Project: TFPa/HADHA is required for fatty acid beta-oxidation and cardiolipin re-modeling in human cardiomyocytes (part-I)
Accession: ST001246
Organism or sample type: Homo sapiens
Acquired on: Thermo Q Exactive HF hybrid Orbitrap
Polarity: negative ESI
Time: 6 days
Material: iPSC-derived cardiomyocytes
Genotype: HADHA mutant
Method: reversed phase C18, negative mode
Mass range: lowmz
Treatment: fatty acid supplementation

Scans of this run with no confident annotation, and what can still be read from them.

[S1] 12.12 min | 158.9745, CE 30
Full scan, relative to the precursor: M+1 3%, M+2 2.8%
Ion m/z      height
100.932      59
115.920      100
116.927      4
Likely inorganic or metal-containing ion. Confidence 0.80.

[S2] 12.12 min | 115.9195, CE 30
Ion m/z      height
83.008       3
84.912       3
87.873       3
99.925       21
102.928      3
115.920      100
Likely inorganic or metal-containing ion. Confidence 0.65.

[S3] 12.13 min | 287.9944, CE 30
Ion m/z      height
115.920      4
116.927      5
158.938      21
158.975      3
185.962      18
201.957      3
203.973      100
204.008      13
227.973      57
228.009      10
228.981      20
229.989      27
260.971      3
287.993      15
Likely inorganic or metal-containing ion. Confidence 0.80. The spectrum may be mixed.

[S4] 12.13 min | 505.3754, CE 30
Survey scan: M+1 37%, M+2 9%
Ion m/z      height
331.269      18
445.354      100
Precursor loses C2H4O2 to 445.354. Composition C27H53O8-; not identified further. This scan alone may not settle the call. Confidence 0.90.

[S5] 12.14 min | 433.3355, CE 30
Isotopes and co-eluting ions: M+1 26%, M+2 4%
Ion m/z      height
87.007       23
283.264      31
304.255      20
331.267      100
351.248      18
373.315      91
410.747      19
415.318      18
Precursor loses C2H4O2 to 373.315. Formula candidates: C24H49O4S- (score 0.11, explains 53%). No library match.

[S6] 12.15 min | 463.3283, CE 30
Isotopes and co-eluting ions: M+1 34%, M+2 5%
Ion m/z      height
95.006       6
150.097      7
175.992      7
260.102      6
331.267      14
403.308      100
Precursor loses C2H4O2 to 403.308. Tentative composition C24H47O8-. Class: Fatty Acyls. Confidence 0.85.
Ranked candidates for C22H44O6 [M+CH3COO]-: 2-hexadecoxy-6-(hydroxymethyl)oxane-3,4,5-triol, CCCCCCCCCCCCCCCCOC1OC(CO)C(O)C(O)C1O, p=0.16; none of these, p=0.84

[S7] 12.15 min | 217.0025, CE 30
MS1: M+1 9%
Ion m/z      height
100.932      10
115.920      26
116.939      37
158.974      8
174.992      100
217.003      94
Likely inorganic or metal-containing ion. Confidence 0.80.

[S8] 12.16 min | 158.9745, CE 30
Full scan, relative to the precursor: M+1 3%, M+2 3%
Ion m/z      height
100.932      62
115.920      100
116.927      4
Likely inorganic or metal-containing ion. Confidence 0.80.

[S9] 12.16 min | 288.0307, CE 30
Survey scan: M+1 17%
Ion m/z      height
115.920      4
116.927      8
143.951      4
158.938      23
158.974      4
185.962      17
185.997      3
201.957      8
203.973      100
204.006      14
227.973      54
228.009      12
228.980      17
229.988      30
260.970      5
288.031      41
Likely inorganic or metal-containing ion. Confidence 0.80.

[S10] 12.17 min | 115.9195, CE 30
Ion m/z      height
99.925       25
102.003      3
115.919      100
Likely inorganic or metal-containing ion. This scan alone may not settle the call. Confidence 0.78.

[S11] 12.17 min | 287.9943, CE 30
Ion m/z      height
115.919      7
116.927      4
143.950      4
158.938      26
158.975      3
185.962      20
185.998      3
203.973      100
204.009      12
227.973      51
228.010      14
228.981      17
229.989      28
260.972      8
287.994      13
Likely inorganic or metal-containing ion. Confidence 0.80. The spectrum may be mixed.

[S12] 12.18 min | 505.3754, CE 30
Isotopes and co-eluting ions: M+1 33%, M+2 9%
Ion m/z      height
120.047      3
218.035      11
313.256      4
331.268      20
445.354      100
Precursor loses C2H4O2 to 445.354. Composition C27H53O8-; not identified further. This scan alone may not settle the call. Confidence 0.93.

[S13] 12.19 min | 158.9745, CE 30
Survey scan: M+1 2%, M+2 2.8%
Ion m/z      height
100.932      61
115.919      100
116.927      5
Likely inorganic or metal-containing ion. Confidence 0.80.

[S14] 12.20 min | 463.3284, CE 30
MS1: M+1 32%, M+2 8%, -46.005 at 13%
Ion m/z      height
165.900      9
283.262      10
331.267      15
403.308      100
Precursor loses C2H4O2 to 403.308. Composition C24H47O8-; not identified further. This scan alone may not settle the call. Confidence 0.92.

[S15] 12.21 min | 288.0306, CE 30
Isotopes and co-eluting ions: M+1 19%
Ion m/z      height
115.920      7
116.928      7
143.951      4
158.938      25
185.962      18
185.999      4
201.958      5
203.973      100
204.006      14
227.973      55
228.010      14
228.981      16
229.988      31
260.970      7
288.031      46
Likely inorganic or metal-containing ion. Confidence 0.80.
